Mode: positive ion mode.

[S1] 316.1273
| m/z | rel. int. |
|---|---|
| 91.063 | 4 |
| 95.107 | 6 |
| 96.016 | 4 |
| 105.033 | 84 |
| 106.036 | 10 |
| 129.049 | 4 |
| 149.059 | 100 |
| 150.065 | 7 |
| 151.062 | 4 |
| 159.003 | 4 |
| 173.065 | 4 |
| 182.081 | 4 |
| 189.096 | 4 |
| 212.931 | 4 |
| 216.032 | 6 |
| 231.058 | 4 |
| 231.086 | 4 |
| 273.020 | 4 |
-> Tentative formulas, best first: C16H18N3O4+ 0.18. Observed at 191 s.

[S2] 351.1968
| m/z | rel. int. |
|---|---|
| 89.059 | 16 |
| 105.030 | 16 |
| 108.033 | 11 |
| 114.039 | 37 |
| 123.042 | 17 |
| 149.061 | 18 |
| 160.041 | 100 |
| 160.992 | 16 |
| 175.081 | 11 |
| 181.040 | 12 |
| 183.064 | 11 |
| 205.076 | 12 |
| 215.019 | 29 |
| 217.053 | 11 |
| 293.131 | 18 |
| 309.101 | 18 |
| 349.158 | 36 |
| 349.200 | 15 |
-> Small ions: 89.059 C4H9O2+. Commonly read as 89.059 (polyethylene glycol unit), though other structures fit. Observed at 225 s.

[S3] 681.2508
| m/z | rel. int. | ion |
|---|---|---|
| 193.126 | 3 |  |
| 245.155 | 4 |  |
| 273.142 | 4 |  |
| 336.193 | 3 |  |
| 337.104 | 49 | C18H18NaO5+ |
| 338.106 | 9 |  |
| 351.190 | 4 |  |
| 365.135 | 100 | C20H22NaO5+ |
| 365.192 | 5 | C18H30NaO6+ |
| 366.141 | 26 | C20H23NaO5+• |
| 367.142 | 4 |  |
| 369.216 | 4 |  |
| 458.010 | 5 |  |
| 501.181 | 4 |  |
| 633.228 | 6 | C33H38NaO11+ |
| 635.235 | 5 |  |
| 679.409 | 4 |  |
| 681.252 | 37 | C34H42NaO13+ (precursor) |
-> Ion formula probably C34H42NaO13+. This ion alone may not settle the call. Confidence 0.71. Observed at 268 s.

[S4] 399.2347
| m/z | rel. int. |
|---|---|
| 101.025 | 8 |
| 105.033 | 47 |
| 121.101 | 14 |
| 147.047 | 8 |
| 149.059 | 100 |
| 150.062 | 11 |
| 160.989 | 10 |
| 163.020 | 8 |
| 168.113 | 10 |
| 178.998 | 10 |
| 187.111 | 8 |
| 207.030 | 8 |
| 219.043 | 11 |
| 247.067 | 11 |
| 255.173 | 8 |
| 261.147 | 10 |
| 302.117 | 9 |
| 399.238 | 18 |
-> Small ions: 168.113 C8H14N3O+, 121.101 C9H13+. Observed at 287 s.

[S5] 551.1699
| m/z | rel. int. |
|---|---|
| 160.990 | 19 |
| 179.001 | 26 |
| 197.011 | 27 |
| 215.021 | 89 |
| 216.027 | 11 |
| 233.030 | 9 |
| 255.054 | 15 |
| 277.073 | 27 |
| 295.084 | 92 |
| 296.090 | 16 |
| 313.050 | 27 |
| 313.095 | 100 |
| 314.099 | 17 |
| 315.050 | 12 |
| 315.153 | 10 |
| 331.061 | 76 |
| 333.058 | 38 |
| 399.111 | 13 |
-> Unassigned. Observed at 295 s.

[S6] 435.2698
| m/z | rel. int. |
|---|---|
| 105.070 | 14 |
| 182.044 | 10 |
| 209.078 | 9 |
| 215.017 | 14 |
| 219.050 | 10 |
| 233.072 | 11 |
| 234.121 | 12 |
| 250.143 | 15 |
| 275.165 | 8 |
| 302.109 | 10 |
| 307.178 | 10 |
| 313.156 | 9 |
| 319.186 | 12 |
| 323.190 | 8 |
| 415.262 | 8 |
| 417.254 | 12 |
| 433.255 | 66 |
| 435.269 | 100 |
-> Small ions: 105.070 C8H9+. Observed at 325 s.

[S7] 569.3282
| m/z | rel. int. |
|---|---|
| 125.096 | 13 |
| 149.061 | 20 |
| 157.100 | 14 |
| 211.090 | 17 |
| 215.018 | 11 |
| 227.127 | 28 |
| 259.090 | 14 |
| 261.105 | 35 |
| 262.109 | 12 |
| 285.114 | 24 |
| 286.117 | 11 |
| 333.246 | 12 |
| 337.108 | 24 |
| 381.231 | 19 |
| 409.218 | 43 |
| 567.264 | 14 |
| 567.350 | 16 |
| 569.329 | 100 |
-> Small ions: 157.100 C12H13+, 125.096 C8H13O+. Observed at 356 s.

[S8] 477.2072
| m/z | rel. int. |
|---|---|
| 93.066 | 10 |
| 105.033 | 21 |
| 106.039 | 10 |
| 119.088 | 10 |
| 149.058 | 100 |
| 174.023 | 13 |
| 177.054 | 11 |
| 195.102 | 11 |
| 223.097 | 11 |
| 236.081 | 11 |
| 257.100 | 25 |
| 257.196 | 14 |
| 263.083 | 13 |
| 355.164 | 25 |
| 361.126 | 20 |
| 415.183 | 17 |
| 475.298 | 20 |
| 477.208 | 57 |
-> Small ions: 106.039 C5H4N3+. Observed at 357 s.

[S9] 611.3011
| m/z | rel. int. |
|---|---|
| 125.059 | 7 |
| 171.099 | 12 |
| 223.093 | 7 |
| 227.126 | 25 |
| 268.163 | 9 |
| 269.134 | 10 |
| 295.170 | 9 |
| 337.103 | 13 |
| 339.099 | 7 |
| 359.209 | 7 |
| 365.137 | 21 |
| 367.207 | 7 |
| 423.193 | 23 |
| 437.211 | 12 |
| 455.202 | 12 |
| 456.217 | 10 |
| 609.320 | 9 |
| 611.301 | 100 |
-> Composition C29H48NaO12+; not identified further. A better scan would help confirm this. Observed at 360 s.

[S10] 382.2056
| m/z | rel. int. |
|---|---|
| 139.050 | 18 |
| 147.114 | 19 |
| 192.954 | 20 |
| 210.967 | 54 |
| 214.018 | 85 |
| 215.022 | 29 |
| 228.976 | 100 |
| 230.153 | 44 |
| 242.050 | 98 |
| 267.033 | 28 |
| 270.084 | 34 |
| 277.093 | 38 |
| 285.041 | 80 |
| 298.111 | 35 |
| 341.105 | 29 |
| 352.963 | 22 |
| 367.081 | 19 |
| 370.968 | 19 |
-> Not annotated. Observed at 468 s.

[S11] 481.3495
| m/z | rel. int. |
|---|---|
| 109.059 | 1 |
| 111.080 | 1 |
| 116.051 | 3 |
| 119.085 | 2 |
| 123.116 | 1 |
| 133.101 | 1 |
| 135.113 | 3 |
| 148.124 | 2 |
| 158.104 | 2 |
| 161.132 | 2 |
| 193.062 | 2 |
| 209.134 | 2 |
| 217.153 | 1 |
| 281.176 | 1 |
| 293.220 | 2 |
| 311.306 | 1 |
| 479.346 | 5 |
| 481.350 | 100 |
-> Ion formula probably C26H50NaO6+. This ion alone may not settle the call. Observed at 540 s.

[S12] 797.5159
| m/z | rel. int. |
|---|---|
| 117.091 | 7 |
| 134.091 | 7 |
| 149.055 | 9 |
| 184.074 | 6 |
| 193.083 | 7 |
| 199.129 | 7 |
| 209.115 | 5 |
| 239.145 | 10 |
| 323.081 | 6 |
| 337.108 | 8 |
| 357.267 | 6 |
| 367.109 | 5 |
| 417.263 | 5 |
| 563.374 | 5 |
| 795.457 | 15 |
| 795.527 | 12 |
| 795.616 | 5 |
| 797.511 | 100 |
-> Small ions: 117.091 C6H13O2+. Observed at 546 s.

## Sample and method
Sample origin: Homo sapiens
MS platform: maXis
Study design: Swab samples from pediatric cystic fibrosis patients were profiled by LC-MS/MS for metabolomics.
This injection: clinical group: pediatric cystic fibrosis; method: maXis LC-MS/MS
Project: Pediatric CF samples
Keywords: Cystic fibrosis, pediatric
